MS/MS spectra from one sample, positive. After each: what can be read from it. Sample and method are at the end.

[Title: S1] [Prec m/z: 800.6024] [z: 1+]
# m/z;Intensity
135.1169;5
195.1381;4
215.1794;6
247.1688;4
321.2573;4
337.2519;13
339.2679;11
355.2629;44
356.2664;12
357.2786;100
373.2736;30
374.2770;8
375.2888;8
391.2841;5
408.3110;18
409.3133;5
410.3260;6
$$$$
Ion formula probably C48H82NO8+. This ion alone may not settle the call. RT 5.0 min.
Fragment ions: m/z 135.1169 C10H15+ | m/z 195.1381 C12H19O2+ | m/z 215.1794 C16H23+ | m/z 247.1688 C16H23O2+ | m/z 321.2573 C24H33+ | m/z 337.2519 C24H33O+ | m/z 339.2679 C24H35O+ | m/z 355.2629 C24H35O2+ | m/z 357.2786 C24H37O2+ | m/z 373.2736 C24H37O3+ | m/z 375.2888 C24H39O3+ | m/z 391.2841 C24H39O4+ | m/z 408.3110 C24H42NO4+ | m/z 410.3260 C24H44NO4+

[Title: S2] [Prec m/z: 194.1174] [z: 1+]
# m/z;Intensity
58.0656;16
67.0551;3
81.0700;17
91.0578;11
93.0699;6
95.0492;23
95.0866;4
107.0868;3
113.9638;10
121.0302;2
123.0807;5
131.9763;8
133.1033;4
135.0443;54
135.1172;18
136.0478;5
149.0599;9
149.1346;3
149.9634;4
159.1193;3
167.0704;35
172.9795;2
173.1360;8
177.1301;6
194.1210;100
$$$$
Losses from the precursor: C2H7N to 149.0599, C3H9N to 135.0443. Low-mass fragments fit 135.1172 C10H15+, 95.0866 C7H11+, 93.0699 C7H9+, 81.0700 C6H9+, 58.0656 C3H8N+. Formula: undetermined. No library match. RT 5.1 min.

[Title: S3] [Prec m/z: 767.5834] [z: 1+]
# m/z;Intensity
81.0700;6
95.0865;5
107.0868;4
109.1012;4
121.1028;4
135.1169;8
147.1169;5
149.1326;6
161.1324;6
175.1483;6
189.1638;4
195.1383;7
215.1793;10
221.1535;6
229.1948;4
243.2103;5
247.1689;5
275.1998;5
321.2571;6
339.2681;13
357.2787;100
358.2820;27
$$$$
[M+H]+ of C48H78O7; a weak lead is CC(CCC(=O)OC1CCC2(C)C(CCC3C2CC(O)C2(C)C(C(C)CCC(=O)O)CCC32)C1)C1CCC2C3CCC4CC(O)CCC4(C)C3CC(O)C12C or something close to it. Likely class: Steroids and steroid derivatives. RT 5.0 min.
Fragment ions: m/z 81.0700 C6H9+ | m/z 95.0865 C7H11+ | m/z 109.1012 C8H13+ | m/z 135.1169 C10H15+ | m/z 147.1169 C11H15+ | m/z 149.1326 C11H17+ | m/z 161.1324 C12H17+ | m/z 175.1483 C13H19+ | m/z 189.1638 C14H21+ | m/z 195.1383 C12H19O2+ | m/z 215.1793 C16H23+ | m/z 221.1535 C14H21O2+ | m/z 229.1948 C17H25+ | m/z 243.2103 C18H27+ | m/z 247.1689 C16H23O2+ | m/z 275.1998 C18H27O2+ | m/z 321.2571 C24H33+ | m/z 339.2681 C24H35O+ | m/z 357.2787 C24H37O2+

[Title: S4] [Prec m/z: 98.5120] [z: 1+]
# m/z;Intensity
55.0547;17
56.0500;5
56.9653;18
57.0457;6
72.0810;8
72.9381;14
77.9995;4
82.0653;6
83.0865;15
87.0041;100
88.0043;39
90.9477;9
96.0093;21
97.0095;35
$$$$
Formula: undetermined. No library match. RT 5.0 min.

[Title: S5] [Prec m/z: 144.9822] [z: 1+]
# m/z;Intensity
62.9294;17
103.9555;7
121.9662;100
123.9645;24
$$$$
Reads as inorganic or metal-containing ion. RT 5.0 min.

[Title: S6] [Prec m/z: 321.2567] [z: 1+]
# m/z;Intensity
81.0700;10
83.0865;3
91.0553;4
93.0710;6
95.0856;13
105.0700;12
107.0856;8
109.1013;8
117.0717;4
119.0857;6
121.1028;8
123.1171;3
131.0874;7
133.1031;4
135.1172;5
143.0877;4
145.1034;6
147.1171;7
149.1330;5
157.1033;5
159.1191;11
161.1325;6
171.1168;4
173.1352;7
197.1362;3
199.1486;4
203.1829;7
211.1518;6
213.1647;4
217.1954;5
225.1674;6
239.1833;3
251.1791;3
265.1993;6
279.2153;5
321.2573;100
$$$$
Ion formula probably C24H33+. The call may need more than this one scan. RT 5.0 min.
Fragment ions: m/z 81.0700 C6H9+ | m/z 83.0865 C6H11+ | m/z 91.0553 C7H7+ | m/z 93.0710 C7H9+ | m/z 95.0856 C7H11+ | m/z 105.0700 C8H9+ | m/z 107.0856 C8H11+ | m/z 109.1013 C8H13+ | m/z 119.0857 C9H11+ | m/z 123.1171 C9H15+ | m/z 135.1172 C10H15+ | m/z 147.1171 C11H15+ | m/z 149.1330 C11H17+ | m/z 161.1325 C12H17+ | m/z 171.1168 C13H15+ | m/z 199.1486 C15H19+ | m/z 213.1647 C16H21+ | m/z 217.1954 C16H25+ | m/z 251.1791 C19H23+ | m/z 321.2573 C24H33+ (precursor)
Chance of each structure for C24H36O2 [M+H-2H2O]+: CC12CCC(O)CC1=CC(O)C1C2CCC2(C)C(C3=CCCC3)CCC12 0.20 | CC#CC(C)(O)C1CCC2C3CC=C4CC(O)CCC4(C)C3CCC21C 0.04 | CC12CCC(C3=CCCC3)CC1=CC(O)C1C2CCC2(C)C(O)CCC12 0.04 | other 0.72

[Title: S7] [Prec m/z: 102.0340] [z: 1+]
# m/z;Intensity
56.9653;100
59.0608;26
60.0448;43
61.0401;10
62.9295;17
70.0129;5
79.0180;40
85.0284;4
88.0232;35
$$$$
Formula: undetermined. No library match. RT 5.1 min.

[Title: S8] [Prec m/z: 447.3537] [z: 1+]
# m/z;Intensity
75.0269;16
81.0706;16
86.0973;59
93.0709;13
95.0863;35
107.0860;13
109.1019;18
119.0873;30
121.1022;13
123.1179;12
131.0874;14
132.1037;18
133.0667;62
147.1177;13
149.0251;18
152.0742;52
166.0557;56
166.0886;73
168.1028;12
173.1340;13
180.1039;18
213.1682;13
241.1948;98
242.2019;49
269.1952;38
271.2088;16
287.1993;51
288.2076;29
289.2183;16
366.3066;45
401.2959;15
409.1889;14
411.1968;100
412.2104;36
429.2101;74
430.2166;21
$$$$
Low-mass fragments fit 147.1177 C11H15+, 123.1179 C9H15+, 121.1022 C9H13+, 109.1019 C8H13+, 107.0860 C8H11+, 95.0863 C7H11+, 93.0709 C7H9+, 86.0973 C5H12N+, 81.0706 C6H9+. Formula: undetermined. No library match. RT 5.0 min.

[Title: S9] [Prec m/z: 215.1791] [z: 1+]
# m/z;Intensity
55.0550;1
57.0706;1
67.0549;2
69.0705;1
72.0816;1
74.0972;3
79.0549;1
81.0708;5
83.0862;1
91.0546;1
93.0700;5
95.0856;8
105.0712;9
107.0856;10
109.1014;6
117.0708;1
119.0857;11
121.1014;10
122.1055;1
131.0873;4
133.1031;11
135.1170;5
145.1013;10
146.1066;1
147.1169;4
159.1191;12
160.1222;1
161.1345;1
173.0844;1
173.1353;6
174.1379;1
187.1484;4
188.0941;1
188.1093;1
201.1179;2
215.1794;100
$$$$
Composition C16H23+; not identified further. May be an in-source fragment. RT 5.0 min.
Fragment ions: m/z 55.0550 C4H7+ | m/z 57.0706 C4H9+ | m/z 67.0549 C5H7+ | m/z 69.0705 C5H9+ | m/z 79.0549 C6H7+ | m/z 81.0708 C6H9+ | m/z 83.0862 C6H11+ | m/z 91.0546 C7H7+ | m/z 93.0700 C7H9+ | m/z 95.0856 C7H11+ | m/z 107.0856 C8H11+ | m/z 109.1014 C8H13+ | m/z 117.0708 C9H9+ | m/z 119.0857 C9H11+ | m/z 121.1014 C9H13+ | m/z 135.1170 C10H15+ | m/z 145.1013 C11H13+ | m/z 147.1169 C11H15+ | m/z 187.1484 C14H19+ | m/z 215.1794 C16H23+ (precursor)

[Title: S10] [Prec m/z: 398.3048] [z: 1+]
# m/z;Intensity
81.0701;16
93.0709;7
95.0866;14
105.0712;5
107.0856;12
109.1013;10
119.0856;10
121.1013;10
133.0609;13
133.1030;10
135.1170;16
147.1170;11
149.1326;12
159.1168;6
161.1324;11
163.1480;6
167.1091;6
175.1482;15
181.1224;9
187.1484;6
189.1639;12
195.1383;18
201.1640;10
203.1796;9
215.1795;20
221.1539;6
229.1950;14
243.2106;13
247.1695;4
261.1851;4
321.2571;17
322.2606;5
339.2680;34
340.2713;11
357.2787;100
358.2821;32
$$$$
Ion formula probably C26H40NO2+. RT 5.0 min.
Fragment ions: m/z 81.0701 C6H9+ | m/z 93.0709 C7H9+ | m/z 95.0866 C7H11+ | m/z 107.0856 C8H11+ | m/z 109.1013 C8H13+ | m/z 119.0856 C9H11+ | m/z 121.1013 C9H13+ | m/z 135.1170 C10H15+ | m/z 147.1170 C11H15+ | m/z 149.1326 C11H17+ | m/z 159.1168 C12H15+ | m/z 161.1324 C12H17+ | m/z 163.1480 C12H19+ | m/z 175.1482 C13H19+ | m/z 181.1224 C11H17O2+ | m/z 187.1484 C14H19+ | m/z 189.1639 C14H21+ | m/z 195.1383 C12H19O2+ | m/z 201.1640 C15H21+ | m/z 203.1796 C15H23+ | m/z 215.1795 C16H23+ | m/z 221.1539 C14H21O2+ | m/z 229.1950 C17H25+ | m/z 243.2106 C18H27+ | m/z 247.1695 C16H23O2+ | m/z 261.1851 C17H25O2+ | m/z 321.2571 C24H33+ | m/z 339.2680 C24H35O+ | m/z 357.2787 C24H37O2+
Chance of each structure for C26H43NO4 [M+H-2H2O]+: CC(=O)NC1CC2CC(O)CCC2(C)C2CCC3(C)C(C(C)CCC(=O)O)CCC3C12 0.10 | CC(=O)NC1CCC2(C)C(C1)CC(O)C1C2CCC2(C)C(C(C)CCC(=O)O)CCC12 (in silico) 0.07 | other 0.83

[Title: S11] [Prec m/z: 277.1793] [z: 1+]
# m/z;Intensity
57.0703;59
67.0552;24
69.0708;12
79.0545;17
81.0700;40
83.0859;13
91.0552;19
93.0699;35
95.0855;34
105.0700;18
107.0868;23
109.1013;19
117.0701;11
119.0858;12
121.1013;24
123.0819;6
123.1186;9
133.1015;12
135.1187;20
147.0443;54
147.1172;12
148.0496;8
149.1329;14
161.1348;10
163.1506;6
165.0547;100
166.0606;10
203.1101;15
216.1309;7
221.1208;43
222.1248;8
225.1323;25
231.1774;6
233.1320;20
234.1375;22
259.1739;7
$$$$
Tentatively 3,5-Di-tert-butyl-4-hydroxycinnamic acid, (E)-, CC(C)(C)c1cc(C=CC(=O)O)cc(C(C)(C)C)c1O (C17H24O3, [M+H]+). RT 5.1 min.
Fragment ions: m/z 57.0703 C4H9+ | m/z 67.0552 C5H7+ | m/z 69.0708 C5H9+ | m/z 79.0545 C6H7+ | m/z 81.0700 C6H9+ | m/z 83.0859 C6H11+ | m/z 91.0552 C7H7+ | m/z 93.0699 C7H9+ | m/z 95.0855 C7H11+ | m/z 105.0700 C8H9+ | m/z 109.1013 C8H13+ | m/z 117.0701 C9H9+ | m/z 119.0858 C9H11+ | m/z 121.1013 C9H13+ | m/z 133.1015 C10H13+ | m/z 147.0443 C9H7O2+ | m/z 147.1172 C11H15+ | m/z 149.1329 C11H17+ | m/z 165.0547 C9H9O3+
Chance of each structure for C17H24O3 [M+H]+: 3,5-Di-tert-butyl-4-hydroxycinnamic acid, (E)-, CC(C)(C)c1cc(C=CC(=O)O)cc(C(C)(C)C)c1O 0.60 | 3-(3,5-ditert-butyl-2-hydroxyphenyl)prop-2-enoic acid, CC(C)(C)c1cc(C=CC(=O)O)c(O)c(C(C)(C)C)c1 0.04 | 6,8-ditert-butyl-2-hydroxy-2,3-dihydrochromen-4-one, CC(C)(C)c1cc2c(c(C(C)(C)C)c1)OC(O)CC2=O 0.03 | other 0.33

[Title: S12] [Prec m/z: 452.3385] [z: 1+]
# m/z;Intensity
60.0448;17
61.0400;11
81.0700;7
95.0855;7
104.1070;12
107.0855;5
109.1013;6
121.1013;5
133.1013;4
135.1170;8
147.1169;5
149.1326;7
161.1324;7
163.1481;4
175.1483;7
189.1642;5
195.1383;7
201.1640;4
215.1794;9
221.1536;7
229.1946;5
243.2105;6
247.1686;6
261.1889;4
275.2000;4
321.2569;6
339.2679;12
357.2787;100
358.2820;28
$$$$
[M+NH4]+ of C26H42O5; a weak lead is CC(=O)OC1CCC2(C)C(CCC3C2CC(O)C2(C)C(C(C)CCC(=O)O)CCC32)C1 or something close to it. Likely class: Steroids and steroid derivatives. RT 5.0 min.
Fragment ions: m/z 81.0700 C6H9+ | m/z 95.0855 C7H11+ | m/z 107.0855 C8H11+ | m/z 109.1013 C8H13+ | m/z 121.1013 C9H13+ | m/z 133.1013 C10H13+ | m/z 135.1170 C10H15+ | m/z 147.1169 C11H15+ | m/z 149.1326 C11H17+ | m/z 161.1324 C12H17+ | m/z 163.1481 C12H19+ | m/z 175.1483 C13H19+ | m/z 189.1642 C14H21+ | m/z 195.1383 C12H19O2+ | m/z 201.1640 C15H21+ | m/z 215.1794 C16H23+ | m/z 221.1536 C14H21O2+ | m/z 229.1946 C17H25+ | m/z 243.2105 C18H27+ | m/z 247.1686 C16H23O2+ | m/z 275.2000 C18H27O2+ | m/z 321.2569 C24H33+ | m/z 339.2679 C24H35O+ | m/z 357.2787 C24H37O2+
Chance of each structure for C26H42O5 [M+NH4]+: CC(=O)OC1CC2CC(O)CCC2(C)C2CCC3(C)C(C(C)CCC(=O)O)CCC3C12 0.11 | CC(=O)OC1CCC2(C)C(CCC3C2CC(O)C2(C)C(C(C)CCC(=O)O)CCC32)C1 0.10 | CC(=O)OC1CCC2(C)C(C1)CC(O)C1C2CCC2(C)C(C(C)CCC(=O)O)CCC12 0.09 | CC(=O)OC1CC2C(CCC3CC(O)CCC32C)C2CCC(C(C)CCC(=O)O)C12C 0.05 | other 0.65

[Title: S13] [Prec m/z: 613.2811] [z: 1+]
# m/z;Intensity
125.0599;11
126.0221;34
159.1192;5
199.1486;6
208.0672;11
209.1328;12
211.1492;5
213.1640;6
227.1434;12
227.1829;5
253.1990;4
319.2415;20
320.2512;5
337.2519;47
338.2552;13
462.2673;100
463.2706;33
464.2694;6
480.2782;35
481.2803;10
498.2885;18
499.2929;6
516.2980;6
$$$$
[M+NH4]+ of C26H45NO10S2; a weak lead is 3-Sulfocholyltaurine, CC(CCC(=O)NCCS(=O)(=O)O)C1CCC2C3C(O)CC4CC(OS(=O)(=O)O)CCC4(C)C3CC(O)C12C or something close to it. Likely class: Steroids and steroid derivatives. RT 5.2 min.
Fragment ions: m/z 125.0599 C7H9O2+ | m/z 126.0221 C2H8NO3S+ | m/z 159.1192 C9H19S+ | m/z 199.1486 C15H19+ | m/z 208.0672 C10H12N2OS+• | m/z 211.1492 C16H19+ | m/z 213.1640 C16H21+ | m/z 227.1434 C16H19O+ | m/z 227.1829 C14H27S+ | m/z 253.1990 C16H29S+ | m/z 462.2673 C22H40NO9+ | m/z 498.2885 C23H48NO6S2+ | m/z 516.2980 C26H46NO7S+
Chance of each structure for C26H45NO10S2 [M+NH4]+: 3-Sulfocholyltaurine, CC(CCC(=O)NCCS(=O)(=O)O)C1CCC2C3C(O)CC4CC(OS(=O)(=O)O)CCC4(C)C3CC(O)C12C 0.28 | CC(CCC(=O)NCCS(=O)(=O)O)C1CCC2C3C(OS(=O)(=O)O)CC4CC(O)CCC4(C)C3CC(O)C12C 0.14 | CC(CCC(=O)NCCS(=O)(=O)O)C1CCC2C3C(O)CC4CC(O)CCC4(C)C3CC(OS(=O)(=O)O)C12C (in silico) 0.03 | other 0.55

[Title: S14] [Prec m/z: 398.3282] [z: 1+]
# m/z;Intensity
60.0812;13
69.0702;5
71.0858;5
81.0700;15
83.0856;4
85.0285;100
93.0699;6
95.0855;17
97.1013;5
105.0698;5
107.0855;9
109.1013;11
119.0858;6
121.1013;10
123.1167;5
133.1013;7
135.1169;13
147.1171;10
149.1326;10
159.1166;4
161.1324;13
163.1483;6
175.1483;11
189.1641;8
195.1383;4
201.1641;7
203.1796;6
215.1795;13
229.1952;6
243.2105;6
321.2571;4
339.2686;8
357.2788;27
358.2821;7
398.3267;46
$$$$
Ion formula probably C23H44NO4+. RT 5.1 min.
Fragment ions: m/z 60.0812 C3H10N+ | m/z 69.0702 C5H9+ | m/z 71.0858 C5H11+ | m/z 81.0700 C6H9+ | m/z 83.0856 C6H11+ | m/z 85.0285 C4H5O2+ | m/z 93.0699 C7H9+ | m/z 95.0855 C7H11+ | m/z 97.1013 C7H13+ | m/z 105.0698 C8H9+ | m/z 107.0855 C8H11+ | m/z 109.1013 C8H13+ | m/z 119.0858 C9H11+ | m/z 121.1013 C9H13+ | m/z 123.1167 C9H15+ | m/z 133.1013 C10H13+ | m/z 135.1169 C10H15+ | m/z 147.1171 C11H15+ | m/z 149.1326 C11H17+ | m/z 159.1166 C12H15+ | m/z 161.1324 C12H17+ | m/z 163.1483 C12H19+ | m/z 175.1483 C13H19+ | m/z 189.1641 C14H21+ | m/z 195.1383 C12H19O2+ | m/z 201.1641 C15H21+ | m/z 203.1796 C15H23+ | m/z 215.1795 C16H23+ | m/z 398.3267 C23H44NO4+ (precursor)

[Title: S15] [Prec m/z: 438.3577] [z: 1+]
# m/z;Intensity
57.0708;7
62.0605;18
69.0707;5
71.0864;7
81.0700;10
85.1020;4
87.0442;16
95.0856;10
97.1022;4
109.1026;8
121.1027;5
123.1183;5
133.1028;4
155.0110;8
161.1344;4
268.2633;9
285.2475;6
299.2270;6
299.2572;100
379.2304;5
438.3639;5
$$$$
Ion formula probably C26H48NO4+. A better scan would help confirm this. RT 5.0 min.
Fragment ions: m/z 57.0708 C4H9+ | m/z 62.0605 C2H8NO+ | m/z 69.0707 C5H9+ | m/z 71.0864 C5H11+ | m/z 81.0700 C6H9+ | m/z 85.1020 C6H13+ | m/z 87.0442 C4H7O2+ | m/z 95.0856 C7H11+ | m/z 97.1022 C7H13+ | m/z 268.2633 C17H34NO+ | m/z 299.2572 C18H35O3+

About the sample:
Organism or sample type: Mus musculus
Instrument: Q-Exactive
Preparation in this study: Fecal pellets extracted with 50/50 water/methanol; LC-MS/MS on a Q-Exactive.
Genotype: LDLR knockout
Material: feces
Setting: In chamber
Treatment: intermittent hypoxia (IHH)
Extract: 50/50 water/methanol
Time: collection 8
Dose: 8 weeks
Medium: high-fat diet
Cage: 1
Latitude and longitude as deposited: 32.84 N, 117.26 W
Study: Mouse Fecal Metabolites
